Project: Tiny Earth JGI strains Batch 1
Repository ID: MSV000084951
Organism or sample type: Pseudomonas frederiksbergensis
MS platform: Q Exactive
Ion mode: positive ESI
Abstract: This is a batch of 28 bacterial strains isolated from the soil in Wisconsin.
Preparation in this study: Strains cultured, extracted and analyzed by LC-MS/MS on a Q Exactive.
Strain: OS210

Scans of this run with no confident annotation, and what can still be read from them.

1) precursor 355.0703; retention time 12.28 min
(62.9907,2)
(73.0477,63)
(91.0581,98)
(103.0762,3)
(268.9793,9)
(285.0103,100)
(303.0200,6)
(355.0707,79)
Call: Reads as siloxane background ion. Estimated probability 0.95.

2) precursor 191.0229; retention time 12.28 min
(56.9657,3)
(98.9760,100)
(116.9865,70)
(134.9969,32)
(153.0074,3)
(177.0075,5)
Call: Probably not a sample metabolite as such: calcium adduct ion, CaC5H11O5+. Estimated probability 0.88.

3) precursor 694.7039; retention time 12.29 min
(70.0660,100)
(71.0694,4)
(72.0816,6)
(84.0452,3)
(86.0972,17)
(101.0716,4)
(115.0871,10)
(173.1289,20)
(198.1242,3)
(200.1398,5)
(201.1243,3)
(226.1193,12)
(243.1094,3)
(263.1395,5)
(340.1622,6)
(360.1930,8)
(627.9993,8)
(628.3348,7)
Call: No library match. Formula: undetermined. Low-mass fragments fit 173.1289 C8H17N2O2+, 115.0871 C5H11N2O+, 86.0972 C5H12N+. Often a marker: 86.0972 (leucine or isoleucine immonium); isomers are possible.

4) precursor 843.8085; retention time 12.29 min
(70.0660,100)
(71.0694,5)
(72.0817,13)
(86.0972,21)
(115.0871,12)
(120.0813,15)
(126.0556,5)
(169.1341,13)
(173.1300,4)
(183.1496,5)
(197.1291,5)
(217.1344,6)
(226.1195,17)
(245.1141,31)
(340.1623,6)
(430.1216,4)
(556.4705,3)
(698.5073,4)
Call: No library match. Formula: undetermined. Low-mass fragments fit 169.1341 C9H17N2O+, 120.0813 C8H10N+, 115.0871 C5H11N2O+, 86.0972 C5H12N+. Often a marker: 120.0813 (phenylalanine immonium), 86.0972 (leucine or isoleucine immonium); isomers are possible.

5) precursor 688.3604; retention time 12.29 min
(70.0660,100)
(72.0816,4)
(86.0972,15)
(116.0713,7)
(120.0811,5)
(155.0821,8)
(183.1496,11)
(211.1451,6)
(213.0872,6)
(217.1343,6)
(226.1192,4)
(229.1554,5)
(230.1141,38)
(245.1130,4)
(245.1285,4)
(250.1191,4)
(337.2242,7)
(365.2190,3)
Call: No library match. Formula: undetermined. Low-mass fragments fit 155.0821 C7H11N2O2+, 116.0713 C5H10NO2+, 86.0972 C5H12N+.

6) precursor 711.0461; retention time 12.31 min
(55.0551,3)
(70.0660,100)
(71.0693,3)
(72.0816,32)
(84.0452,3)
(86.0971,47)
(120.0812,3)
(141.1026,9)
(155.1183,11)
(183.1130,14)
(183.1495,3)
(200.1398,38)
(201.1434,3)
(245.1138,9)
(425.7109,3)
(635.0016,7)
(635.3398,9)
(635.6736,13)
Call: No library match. Formula: undetermined. Low-mass fragments fit 155.1183 C8H15N2O+, 141.1026 C7H13N2O+, 86.0971 C5H12N+. Often a marker: 86.0971 (leucine or isoleucine immonium); isomers are possible.

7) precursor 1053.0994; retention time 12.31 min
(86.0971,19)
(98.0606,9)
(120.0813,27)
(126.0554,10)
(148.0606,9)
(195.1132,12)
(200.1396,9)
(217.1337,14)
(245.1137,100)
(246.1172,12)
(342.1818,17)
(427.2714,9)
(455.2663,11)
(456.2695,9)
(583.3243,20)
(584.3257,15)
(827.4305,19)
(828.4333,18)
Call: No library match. Formula: undetermined. Low-mass fragments fit 126.0554 C6H8NO2+, 120.0813 C8H10N+, 98.0606 C5H8NO+, 86.0971 C5H12N+. Often a marker: 120.0813 (phenylalanine immonium), 86.0971 (leucine or isoleucine immonium); isomers are possible.

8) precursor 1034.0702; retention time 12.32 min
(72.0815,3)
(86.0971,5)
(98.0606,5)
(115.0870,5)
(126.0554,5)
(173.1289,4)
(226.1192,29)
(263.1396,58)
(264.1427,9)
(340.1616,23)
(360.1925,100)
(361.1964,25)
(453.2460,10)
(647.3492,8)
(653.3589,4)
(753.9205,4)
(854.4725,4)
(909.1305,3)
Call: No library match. Formula: undetermined. Low-mass fragments fit 126.0554 C6H8NO2+, 115.0870 C5H11N2O+.

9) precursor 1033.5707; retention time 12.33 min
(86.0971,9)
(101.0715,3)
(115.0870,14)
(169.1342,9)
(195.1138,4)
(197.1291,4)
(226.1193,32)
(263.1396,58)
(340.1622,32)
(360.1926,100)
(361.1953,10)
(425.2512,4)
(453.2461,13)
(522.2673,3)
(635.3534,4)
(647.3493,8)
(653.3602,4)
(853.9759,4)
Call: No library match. Formula: undetermined. Low-mass fragments fit 169.1342 C9H17N2O+, 115.0870 C5H11N2O+, 86.0971 C5H12N+.

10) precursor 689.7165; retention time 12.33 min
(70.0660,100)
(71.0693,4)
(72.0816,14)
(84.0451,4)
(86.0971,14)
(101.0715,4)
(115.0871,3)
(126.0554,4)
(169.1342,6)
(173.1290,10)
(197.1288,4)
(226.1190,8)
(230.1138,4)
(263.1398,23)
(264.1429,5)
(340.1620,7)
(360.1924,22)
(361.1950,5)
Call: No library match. Formula: undetermined. Low-mass fragments fit 173.1290 C8H17N2O2+, 169.1342 C9H17N2O+, 86.0971 C5H12N+.

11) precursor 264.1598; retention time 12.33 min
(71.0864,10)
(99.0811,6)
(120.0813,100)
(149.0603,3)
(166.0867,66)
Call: [M+H]+ of C15H21NO3; a weak lead is 2-(4-methylpentanoylamino)-3-phenylpropanoic acid, CC(C)CCC(=O)NC(Cc1ccccc1)C(=O)O or something close to it. Estimated probability 0.51.
Peaks:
166.0867 = C9H12NO2+
120.0813 = C8H10N+
99.0811 = C6H11O+
71.0864 = C5H11+
Candidates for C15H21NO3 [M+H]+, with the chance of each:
Phe-C6:0, CCCCCC(=O)NC(Cc1ccccc1)C(=O)O 0.10
2-(4-methylpentanoylamino)-3-phenylpropanoic acid, CC(C)CCC(=O)NC(Cc1ccccc1)C(=O)O 0.07
other 0.83

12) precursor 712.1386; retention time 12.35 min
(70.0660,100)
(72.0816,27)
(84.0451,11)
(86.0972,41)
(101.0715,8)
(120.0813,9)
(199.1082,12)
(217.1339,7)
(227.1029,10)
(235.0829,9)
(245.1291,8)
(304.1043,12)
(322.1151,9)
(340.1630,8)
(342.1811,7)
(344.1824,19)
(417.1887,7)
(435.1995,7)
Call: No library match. Formula: undetermined. Low-mass fragments fit 120.0813 C8H10N+, 101.0715 C4H9N2O+, 86.0972 C5H12N+, 84.0451 C4H6NO+. Often a marker: 86.0972 (leucine or isoleucine immonium); isomers are possible.

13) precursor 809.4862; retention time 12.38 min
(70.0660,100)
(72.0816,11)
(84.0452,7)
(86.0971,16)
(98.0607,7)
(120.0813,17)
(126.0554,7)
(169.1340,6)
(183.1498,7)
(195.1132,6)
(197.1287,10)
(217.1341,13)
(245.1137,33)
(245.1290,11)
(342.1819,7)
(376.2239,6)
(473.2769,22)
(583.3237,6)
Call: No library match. Formula: undetermined. Low-mass fragments fit 169.1340 C9H17N2O+, 126.0554 C6H8NO2+, 120.0813 C8H10N+, 98.0607 C5H8NO+, 86.0971 C5H12N+, 84.0452 C4H6NO+. Often a marker: 120.0813 (phenylalanine immonium), 86.0971 (leucine or isoleucine immonium); isomers are possible.

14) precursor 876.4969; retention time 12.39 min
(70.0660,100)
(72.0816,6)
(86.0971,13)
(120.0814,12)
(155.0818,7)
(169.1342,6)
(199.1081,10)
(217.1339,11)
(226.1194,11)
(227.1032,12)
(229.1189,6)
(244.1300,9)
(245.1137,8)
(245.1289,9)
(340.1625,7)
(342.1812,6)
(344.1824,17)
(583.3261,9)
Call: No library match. Formula: undetermined. Low-mass fragments fit 169.1342 C9H17N2O+, 155.0818 C7H11N2O2+, 120.0814 C8H10N+, 86.0971 C5H12N+.

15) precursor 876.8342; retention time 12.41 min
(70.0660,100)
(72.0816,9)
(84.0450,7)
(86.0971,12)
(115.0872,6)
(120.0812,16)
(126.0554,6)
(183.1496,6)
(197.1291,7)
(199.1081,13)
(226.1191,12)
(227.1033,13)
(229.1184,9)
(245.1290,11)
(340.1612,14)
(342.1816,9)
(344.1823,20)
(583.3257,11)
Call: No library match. Formula: undetermined. Low-mass fragments fit 126.0554 C6H8NO2+, 120.0812 C8H10N+, 115.0872 C5H11N2O+, 86.0971 C5H12N+, 84.0450 C4H6NO+. Often a marker: 120.0812 (phenylalanine immonium); isomers are possible.
